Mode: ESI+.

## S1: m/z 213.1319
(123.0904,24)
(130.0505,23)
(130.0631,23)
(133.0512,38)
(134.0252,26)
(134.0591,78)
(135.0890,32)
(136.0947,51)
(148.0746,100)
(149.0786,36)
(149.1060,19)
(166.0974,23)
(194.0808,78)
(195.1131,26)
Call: Unknown. RT 48 s.

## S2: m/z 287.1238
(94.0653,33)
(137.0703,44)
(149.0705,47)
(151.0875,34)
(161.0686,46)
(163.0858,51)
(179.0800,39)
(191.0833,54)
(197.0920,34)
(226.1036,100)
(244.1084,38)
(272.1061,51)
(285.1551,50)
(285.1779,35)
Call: Ion C12H19N2O6+, likely [M+H]+ of C12H18N2O6; structure open. A better scan would help confirm this. (p = 0.77). RT 49 s.

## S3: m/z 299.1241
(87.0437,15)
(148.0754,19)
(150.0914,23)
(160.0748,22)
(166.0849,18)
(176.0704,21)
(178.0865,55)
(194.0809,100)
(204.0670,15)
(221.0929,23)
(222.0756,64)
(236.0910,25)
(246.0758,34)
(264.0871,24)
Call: Ion formula probably C13H19N2O6+. (p = 0.81). RT 50 s.

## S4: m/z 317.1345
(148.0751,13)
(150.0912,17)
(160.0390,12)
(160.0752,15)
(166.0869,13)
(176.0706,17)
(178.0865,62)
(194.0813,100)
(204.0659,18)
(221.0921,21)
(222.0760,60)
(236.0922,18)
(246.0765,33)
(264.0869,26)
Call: Ion formula probably C13H21N2O7+. (p = 0.61). RT 51 s.

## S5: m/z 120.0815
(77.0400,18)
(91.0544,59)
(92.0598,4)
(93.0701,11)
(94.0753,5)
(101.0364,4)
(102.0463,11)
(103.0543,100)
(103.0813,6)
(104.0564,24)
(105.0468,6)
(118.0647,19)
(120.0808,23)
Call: The ion is C8H10N+. A better scan would help confirm this. (p = 0.90). RT 52 s.

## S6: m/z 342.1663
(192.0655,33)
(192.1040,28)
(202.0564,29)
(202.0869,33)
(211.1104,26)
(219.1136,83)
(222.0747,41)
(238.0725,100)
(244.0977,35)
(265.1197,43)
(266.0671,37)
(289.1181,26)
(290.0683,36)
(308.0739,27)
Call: Ranked ion formulas (unconfirmed): C15H24N3O6+, score 0.49. RT 54 s.

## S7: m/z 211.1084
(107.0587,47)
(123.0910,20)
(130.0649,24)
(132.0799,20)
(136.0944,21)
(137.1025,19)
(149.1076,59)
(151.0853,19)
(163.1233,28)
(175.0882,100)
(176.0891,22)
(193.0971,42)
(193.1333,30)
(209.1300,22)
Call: Ion C10H15N2O3+, likely [M+H]+ of C10H14N2O3; structure open. RT 55 s.

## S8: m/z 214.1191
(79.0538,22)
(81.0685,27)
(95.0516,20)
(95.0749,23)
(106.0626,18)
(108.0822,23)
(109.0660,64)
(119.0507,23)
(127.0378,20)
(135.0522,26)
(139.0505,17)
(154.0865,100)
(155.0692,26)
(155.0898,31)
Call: Ion formula probably C9H16N3O3+. This ion alone may not settle the call. RT 59 s.

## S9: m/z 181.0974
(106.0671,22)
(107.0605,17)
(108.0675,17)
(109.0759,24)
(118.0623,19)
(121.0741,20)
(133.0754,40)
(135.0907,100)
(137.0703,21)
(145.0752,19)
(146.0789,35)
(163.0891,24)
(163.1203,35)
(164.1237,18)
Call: The ion is C9H13N2O2+. RT 60 s.

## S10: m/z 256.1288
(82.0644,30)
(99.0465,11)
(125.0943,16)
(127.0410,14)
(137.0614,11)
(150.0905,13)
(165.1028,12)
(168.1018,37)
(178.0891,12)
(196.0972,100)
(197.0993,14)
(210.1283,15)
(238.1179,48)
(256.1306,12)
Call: Ion C11H18N3O4+, likely [M+H]+ of C11H17N3O4; structure open. (p = 0.81). RT 60 s.
Ranked candidates for C11H17N3O4 [M+H]+: CC12CC3(O)CNC(=N)NC3(C)C(O)(CC1=O)O2 (in silico) 6%; 5-[(2,6-dioxopiperidin-1-yl)methyl]oxolane-2-carbohydrazide, NNC(=O)C1CCC(CN2C(=O)CCCC2=O)O1 4%; something else 90%

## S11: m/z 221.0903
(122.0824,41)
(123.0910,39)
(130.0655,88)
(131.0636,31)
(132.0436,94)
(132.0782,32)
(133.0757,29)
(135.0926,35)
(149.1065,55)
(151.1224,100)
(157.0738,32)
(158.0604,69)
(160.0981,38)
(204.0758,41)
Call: Ion formula probably C11H13N2O3+. A better scan would help confirm this. RT 60 s.

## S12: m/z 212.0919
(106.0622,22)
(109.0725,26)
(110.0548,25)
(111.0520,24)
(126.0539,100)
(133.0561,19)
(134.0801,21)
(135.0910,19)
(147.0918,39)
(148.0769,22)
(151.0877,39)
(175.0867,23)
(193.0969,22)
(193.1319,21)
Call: Ion formula probably C10H14NO4+. Some main peaks are unassigned, so the spectrum may be mixed. RT 62 s.

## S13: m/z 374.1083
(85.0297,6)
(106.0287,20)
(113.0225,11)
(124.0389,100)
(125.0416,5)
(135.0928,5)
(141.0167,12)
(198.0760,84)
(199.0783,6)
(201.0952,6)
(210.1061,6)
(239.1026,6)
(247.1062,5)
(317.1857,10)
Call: Ion formula probably C15H20NO10+. A better scan would help confirm this. (p = 0.88). RT 63 s.

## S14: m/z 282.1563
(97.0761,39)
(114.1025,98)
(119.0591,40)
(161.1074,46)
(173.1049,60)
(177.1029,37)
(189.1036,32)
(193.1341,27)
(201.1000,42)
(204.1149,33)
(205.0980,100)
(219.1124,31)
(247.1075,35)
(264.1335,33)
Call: Ranked ion formulas (unconfirmed): C12H20N5O3+, score 0.20. Low-mass fragments fit 97.0761 C5H9N2+. RT 64 s.

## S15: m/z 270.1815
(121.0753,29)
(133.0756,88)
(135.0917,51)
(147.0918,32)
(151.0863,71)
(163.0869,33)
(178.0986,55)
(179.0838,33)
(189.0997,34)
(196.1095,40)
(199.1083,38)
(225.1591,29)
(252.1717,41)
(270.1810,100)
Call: Ion formula probably C13H24N3O3+. (p = 0.72). RT 66 s.

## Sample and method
Organism or sample type: Solanum tuberosum
Instrument: maXis Impact
Study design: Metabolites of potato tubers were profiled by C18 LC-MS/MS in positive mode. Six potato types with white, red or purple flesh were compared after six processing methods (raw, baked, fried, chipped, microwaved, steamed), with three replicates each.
Method: C18 reversed-phase, positive polarity, maXis Impact
Material: potato tuber
Treatment: Chips
Flesh color: White
Strain: Atlantic
Title: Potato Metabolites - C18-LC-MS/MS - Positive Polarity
Keywords: Potato metabolites
